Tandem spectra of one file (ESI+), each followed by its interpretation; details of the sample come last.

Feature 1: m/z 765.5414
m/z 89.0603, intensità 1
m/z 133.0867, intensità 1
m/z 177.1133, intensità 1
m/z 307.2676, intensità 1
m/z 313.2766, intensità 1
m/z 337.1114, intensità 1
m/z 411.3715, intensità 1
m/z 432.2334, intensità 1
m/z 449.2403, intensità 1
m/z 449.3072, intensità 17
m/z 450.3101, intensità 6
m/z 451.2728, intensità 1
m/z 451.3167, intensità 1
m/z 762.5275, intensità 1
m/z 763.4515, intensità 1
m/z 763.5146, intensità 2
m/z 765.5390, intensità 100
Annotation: Tentative composition C42H79NaO8P+. Another ion of the same compound would help confirm this. Estimated probability 0.82. Retention 478 s.
Assigned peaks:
765.5390 C42H79NaO8P+ precursor
451.3167 C23H48O6P+

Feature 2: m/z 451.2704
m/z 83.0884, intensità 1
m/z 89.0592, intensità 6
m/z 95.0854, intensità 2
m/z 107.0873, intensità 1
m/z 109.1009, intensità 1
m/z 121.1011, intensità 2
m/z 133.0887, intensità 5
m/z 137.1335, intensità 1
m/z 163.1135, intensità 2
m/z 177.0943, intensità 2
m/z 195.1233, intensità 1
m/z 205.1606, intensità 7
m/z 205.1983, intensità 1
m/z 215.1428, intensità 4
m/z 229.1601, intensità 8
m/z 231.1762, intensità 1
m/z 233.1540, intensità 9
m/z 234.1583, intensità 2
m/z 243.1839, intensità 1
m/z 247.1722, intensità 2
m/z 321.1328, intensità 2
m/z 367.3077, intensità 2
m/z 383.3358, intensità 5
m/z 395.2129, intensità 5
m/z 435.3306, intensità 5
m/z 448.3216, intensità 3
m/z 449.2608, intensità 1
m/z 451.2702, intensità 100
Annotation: Tentative composition C23H40NaO7+. Another ion of the same compound would help confirm this. Estimated probability 0.67. Retention 471 s.
Assigned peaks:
451.2702 C23H40NaO7+ precursor
321.1328 C15H22NaO6+ (loss of C8H18O)
247.1722 C16H23O2+
231.1762 C16H23O+
229.1601 C16H21O+
205.1606 C14H21O+
195.1233 C8H19O5+
163.1135 C11H15O+
137.1335 C10H17+
121.1011 C9H13+
109.1009 C8H13+
107.0873 C8H11+
95.0854 C7H11+
89.0592 C4H9O2+

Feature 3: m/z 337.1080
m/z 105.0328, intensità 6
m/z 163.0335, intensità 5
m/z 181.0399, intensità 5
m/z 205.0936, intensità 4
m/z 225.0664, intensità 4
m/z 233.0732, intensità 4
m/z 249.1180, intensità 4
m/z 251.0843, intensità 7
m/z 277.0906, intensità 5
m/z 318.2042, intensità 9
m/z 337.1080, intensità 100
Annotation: Tentative composition C18H18NaO5+. Another ion of the same compound would help confirm this. Retention 460 s.

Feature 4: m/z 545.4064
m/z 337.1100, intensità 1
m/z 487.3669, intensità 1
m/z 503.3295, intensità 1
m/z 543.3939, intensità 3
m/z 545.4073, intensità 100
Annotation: Tentative composition C28H58NaO8+. Another ion of the same compound would help confirm this. Retention 458 s.

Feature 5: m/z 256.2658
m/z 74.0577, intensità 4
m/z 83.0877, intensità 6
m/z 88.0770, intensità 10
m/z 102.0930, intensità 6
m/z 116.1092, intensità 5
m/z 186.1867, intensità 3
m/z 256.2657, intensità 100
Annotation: Tentatively Palmitamide, CCCCCCCCCCCCCCCC(N)=O or a related isomer (C16H33NO, [M+H]+). Class: Fatty Acyls. Estimated probability 0.58. Retention 468 s.
Candidates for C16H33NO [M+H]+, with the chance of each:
Palmitamide, CCCCCCCCCCCCCCCC(N)=O: 41%
not listed: 59%
Assigned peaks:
256.2657 C16H34NO+ precursor
186.1867 C11H24NO+ (loss of C5H10)
102.0930 C5H12NO+ (loss of C11H22)
88.0770 C4H10NO+ (loss of C12H24)

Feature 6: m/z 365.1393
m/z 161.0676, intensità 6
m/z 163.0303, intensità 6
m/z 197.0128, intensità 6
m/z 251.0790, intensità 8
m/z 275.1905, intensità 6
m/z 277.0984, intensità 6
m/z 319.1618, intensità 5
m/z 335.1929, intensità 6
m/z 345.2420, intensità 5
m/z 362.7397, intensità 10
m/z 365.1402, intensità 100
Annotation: Tentative composition C20H22NaO5+. This scan alone may not settle the call. Retention 461 s.

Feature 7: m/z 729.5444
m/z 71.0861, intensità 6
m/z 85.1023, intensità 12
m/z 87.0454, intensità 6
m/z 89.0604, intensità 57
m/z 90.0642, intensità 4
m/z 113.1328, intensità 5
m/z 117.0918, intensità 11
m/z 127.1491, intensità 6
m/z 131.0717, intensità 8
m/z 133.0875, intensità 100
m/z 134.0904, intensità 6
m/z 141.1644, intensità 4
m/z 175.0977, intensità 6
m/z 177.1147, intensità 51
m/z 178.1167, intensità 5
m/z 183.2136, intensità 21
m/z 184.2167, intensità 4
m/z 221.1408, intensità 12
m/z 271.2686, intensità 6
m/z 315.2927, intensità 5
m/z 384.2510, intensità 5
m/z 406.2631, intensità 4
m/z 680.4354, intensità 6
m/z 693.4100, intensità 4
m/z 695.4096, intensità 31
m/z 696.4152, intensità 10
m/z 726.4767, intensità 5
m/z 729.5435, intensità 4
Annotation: Tentative composition C37H77O13+. Another ion of the same compound would help confirm this. Estimated probability 0.72. Retention 453 s.
Assigned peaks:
729.5435 C37H77O13+ precursor
315.2927 C19H39O3+
221.1408 C10H21O5+
175.0977 C8H15O4+
141.1644 C10H21+
133.0875 C6H13O3+
131.0717 C6H11O3+
127.1491 C9H19+
117.0918 C6H13O2+
113.1328 C8H17+
89.0604 C4H9O2+
87.0454 C4H7O2+
85.1023 C6H13+
71.0861 C5H11+

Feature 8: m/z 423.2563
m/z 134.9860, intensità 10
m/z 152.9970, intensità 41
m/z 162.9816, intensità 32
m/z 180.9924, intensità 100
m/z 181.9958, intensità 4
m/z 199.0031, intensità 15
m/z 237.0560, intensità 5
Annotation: Tentative composition C20H40O7P+. This scan alone may not settle the call. Some main peaks are unassigned, so the spectrum may be mixed. Retention 447 s.

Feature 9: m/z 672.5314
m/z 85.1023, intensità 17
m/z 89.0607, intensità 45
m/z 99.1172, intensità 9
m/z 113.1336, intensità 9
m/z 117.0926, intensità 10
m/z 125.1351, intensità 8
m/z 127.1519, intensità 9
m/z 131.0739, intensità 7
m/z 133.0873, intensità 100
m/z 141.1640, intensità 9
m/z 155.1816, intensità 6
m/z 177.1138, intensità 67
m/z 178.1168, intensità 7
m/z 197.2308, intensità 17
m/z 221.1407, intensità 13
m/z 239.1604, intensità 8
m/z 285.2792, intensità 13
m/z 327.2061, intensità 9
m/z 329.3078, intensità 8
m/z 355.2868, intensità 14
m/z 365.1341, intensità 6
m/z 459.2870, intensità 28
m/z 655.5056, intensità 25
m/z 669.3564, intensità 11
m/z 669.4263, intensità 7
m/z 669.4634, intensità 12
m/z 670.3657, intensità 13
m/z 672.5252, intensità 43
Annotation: Tentative composition C34H74NO11+. Estimated probability 0.58. Retention 469 s.
Candidates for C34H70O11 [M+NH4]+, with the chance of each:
CCCCCCCCCCCCCCOCCOCCOCCOCCOCCOCCOCCOCCOCCOCCO: 40%
CCCCCCCCOCCOCCOCCOCCOCCOCCOCCOCCOCCOCCOCCCCCC: 8%
not listed: 52%
Assigned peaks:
672.5252 C34H74NO11+ precursor
655.5056 C34H71O11+ (loss of NH3)
355.2868 C21H39O4+
329.3078 C20H41O3+
285.2792 C18H37O2+
221.1407 C10H21O5+
177.1138 C8H17O4+
155.1816 C11H23+
141.1640 C10H21+
133.0873 C6H13O3+
117.0926 C6H13O2+
113.1336 C8H17+
99.1172 C7H15+
89.0607 C4H9O2+
85.1023 C6H13+

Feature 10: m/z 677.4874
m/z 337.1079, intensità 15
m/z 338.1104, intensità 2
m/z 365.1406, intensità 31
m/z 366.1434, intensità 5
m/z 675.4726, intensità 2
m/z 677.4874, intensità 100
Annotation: Tentative composition C34H70NaO11+. Another ion of the same compound would help confirm this. Retention 462 s.

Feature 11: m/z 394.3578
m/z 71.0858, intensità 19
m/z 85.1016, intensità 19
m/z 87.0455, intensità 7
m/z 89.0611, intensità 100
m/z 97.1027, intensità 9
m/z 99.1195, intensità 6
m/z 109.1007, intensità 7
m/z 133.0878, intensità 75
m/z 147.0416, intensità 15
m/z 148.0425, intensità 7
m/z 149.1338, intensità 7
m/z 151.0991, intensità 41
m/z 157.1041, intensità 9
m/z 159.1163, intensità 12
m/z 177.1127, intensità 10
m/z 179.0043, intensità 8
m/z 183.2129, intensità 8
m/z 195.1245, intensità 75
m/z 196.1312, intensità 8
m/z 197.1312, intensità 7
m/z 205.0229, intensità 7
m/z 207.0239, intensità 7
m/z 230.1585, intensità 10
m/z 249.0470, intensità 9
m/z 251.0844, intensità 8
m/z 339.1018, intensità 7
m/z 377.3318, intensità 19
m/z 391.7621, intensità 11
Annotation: Tentatively 2-[2-[2-(2-tridecoxyethoxy)ethoxy]ethoxy]ethanol, CCCCCCCCCCCCCOCCOCCOCCOCCO or a related isomer (C21H44O5, [M+NH4]+). Class: Organooxygen compounds. This scan alone may not settle the call. Estimated probability 0.56. Retention 453 s.
Candidates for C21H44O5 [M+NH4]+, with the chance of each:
2-[2-[2-(2-tridecoxyethoxy)ethoxy]ethoxy]ethanol, CCCCCCCCCCCCCOCCOCCOCCOCCO: 56%
not listed: 44%
Assigned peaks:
195.1245 C8H19O5+ (loss of C13H29N)
183.2129 C13H27+
159.1163 C12H15+
149.1338 C11H17+
109.1007 C8H13+
97.1027 C7H13+
87.0455 C4H7O2+
85.1016 C6H13+
71.0858 C5H11+

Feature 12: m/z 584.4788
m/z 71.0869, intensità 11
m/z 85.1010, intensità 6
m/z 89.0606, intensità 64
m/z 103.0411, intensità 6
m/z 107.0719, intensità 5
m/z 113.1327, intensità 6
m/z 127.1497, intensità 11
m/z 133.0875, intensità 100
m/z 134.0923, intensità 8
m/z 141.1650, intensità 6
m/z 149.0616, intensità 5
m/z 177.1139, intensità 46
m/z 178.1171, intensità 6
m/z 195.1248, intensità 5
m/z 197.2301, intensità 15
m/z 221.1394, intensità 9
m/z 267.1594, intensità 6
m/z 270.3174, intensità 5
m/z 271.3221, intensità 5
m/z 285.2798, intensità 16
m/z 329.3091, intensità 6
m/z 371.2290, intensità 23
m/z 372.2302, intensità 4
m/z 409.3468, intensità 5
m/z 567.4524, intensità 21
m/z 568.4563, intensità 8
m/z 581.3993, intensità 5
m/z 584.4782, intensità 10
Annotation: Likely formula C30H62O9 ([M+NH4]+, ion C30H66NO9+). This scan alone may not settle the call. Estimated probability 0.70. Retention 470 s.
Candidates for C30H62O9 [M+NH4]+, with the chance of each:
CCCCCCCCCCCCCCOCCOCCOCCOCCOCCOCCOCCOCCO: 42%
not listed: 58%
Assigned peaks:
584.4782 C30H66NO9+ precursor
567.4524 C30H63O9+ (loss of NH3)
371.2290 C16H35O9+
285.2798 C18H37O2+
270.3174 C18H40N+
267.1594 C15H23O4+
221.1394 C10H21O5+
195.1248 C8H19O5+
177.1139 C8H17O4+
149.0616 C9H9O2+
141.1650 C10H21+
133.0875 C6H13O3+
127.1497 C9H19+
113.1327 C8H17+
107.0719 C4H11O3+
89.0606 C4H9O2+
85.1010 C6H13+
71.0869 C5H11+

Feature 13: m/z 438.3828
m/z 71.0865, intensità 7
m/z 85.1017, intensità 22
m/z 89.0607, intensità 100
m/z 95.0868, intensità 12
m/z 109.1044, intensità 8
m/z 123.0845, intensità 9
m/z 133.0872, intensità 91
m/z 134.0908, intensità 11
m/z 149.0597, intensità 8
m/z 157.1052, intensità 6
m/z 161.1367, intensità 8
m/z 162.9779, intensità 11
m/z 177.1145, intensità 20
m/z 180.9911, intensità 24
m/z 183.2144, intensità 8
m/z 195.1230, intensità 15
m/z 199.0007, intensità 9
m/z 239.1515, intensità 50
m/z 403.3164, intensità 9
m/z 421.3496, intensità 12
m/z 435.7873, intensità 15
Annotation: Likely formula C23H48O6 ([M+NH4]+, ion C23H52NO6+). Estimated probability 0.82. Retention 464 s.
Candidates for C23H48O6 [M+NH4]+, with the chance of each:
2-[2-[2-[2-(2-tridecoxyethoxy)ethoxy]ethoxy]ethoxy]ethanol, CCCCCCCCCCCCCOCCOCCOCCOCCOCCO: 23%
not listed: 77%
Assigned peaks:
421.3496 C23H49O6+ (loss of NH3)
195.1230 C8H19O5+
95.0868 C7H11+
85.1017 C6H13+
71.0865 C5H11+

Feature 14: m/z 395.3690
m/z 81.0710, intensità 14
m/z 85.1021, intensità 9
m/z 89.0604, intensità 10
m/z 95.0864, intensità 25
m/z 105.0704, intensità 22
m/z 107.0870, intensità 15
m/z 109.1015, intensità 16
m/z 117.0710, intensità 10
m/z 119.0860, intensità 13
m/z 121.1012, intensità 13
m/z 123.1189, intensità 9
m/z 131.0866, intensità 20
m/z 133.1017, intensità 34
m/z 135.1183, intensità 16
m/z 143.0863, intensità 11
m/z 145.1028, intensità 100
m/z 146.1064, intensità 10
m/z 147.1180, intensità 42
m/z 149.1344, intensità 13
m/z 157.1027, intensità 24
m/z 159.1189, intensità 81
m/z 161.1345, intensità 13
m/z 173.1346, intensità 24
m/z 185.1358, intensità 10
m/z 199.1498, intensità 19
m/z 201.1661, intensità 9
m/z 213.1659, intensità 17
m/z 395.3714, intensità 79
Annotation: Likely formula C29H50O2 ([M+H-2H2O]+, ion C29H47+). Estimated probability 0.90. Retention 466 s.
Assigned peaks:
395.3714 C29H47+ precursor
213.1659 C16H21+ (loss of C13H26)
201.1661 C15H21+ (loss of C14H26)
199.1498 C15H19+ (loss of C14H28)
173.1346 C13H17+
161.1345 C12H17+
159.1189 C12H15+
157.1027 C12H13+
149.1344 C11H17+
147.1180 C11H15+
145.1028 C11H13+
143.0863 C11H11+
135.1183 C10H15+
133.1017 C10H13+
131.0866 C10H11+
123.1189 C9H15+
121.1012 C9H13+
119.0860 C9H11+
117.0710 C9H9+
109.1015 C8H13+
107.0870 C8H11+
105.0704 C8H9+
95.0864 C7H11+
85.1021 C6H13+
81.0710 C6H9+

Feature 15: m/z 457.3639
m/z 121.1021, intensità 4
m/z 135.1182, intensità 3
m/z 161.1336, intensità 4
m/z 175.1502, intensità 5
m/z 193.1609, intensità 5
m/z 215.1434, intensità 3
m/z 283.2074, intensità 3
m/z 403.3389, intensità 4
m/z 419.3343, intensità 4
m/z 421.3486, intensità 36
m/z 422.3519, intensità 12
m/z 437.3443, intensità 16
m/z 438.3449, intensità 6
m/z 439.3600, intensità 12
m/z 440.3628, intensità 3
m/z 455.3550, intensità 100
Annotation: Tentative composition C30H47O3+. What was isolated is the M+2 isotope of that ion. Estimated probability 0.54. Retention 483 s.

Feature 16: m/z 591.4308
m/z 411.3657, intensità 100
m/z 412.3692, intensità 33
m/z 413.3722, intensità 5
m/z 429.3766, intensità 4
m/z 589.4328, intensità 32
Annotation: Likely formula C35H58O7 ([M+H]+, ion C35H59O7+). This scan alone may not settle the call. Estimated probability 0.85. Retention 478 s.
Candidates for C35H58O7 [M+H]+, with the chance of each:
CCC(CCC(C)C1CCC2C3C(=O)C=C4CC(OC5OC(CO)C(O)C(O)C5O)CCC4(C)C3CCC12C)C(C)C: 38%
not listed: 62%
Assigned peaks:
411.3657 C29H47O+ (loss of C6H12O6)

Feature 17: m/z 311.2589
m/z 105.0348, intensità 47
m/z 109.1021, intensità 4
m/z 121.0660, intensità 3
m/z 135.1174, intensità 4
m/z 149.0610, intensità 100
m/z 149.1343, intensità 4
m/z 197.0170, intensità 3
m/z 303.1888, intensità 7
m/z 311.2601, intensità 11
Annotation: Tentative formulas, best first: C19H35O3+, score 0.82. Assuming C19H35O3+: assigned ions: 149.1343 C11H17+, 109.1021 C8H13+, 105.0348 C7H5O+. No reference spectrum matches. Retention 463 s.

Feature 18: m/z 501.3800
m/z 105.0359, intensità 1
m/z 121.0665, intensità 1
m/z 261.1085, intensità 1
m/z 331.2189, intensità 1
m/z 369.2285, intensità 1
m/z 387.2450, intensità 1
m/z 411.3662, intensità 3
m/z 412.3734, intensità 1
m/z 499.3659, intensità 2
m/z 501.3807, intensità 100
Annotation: Tentative composition C26H54NaO7+. Another ion of the same compound would help confirm this. Retention 478 s.

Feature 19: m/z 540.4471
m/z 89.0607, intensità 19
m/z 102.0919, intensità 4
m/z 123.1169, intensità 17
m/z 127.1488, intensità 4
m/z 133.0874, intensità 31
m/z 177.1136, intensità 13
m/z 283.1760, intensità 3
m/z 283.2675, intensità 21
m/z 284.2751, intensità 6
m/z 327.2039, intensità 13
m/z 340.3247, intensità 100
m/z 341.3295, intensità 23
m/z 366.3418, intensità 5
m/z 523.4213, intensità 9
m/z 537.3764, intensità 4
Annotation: Tentative composition C28H62NO8+. This scan alone may not settle the call. Retention 464 s.

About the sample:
Organism or sample type: Homo sapiens
MS platform: maXis
Preparation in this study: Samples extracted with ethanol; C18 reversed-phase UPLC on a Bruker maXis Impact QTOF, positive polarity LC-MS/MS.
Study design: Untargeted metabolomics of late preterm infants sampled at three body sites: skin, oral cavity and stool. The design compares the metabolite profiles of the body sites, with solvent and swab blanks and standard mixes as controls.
Method: C18 RP-UPLC maXis Impact positive mode
Material: oral cavity swab
Clinical group: healthy late preterm infant
Keywords: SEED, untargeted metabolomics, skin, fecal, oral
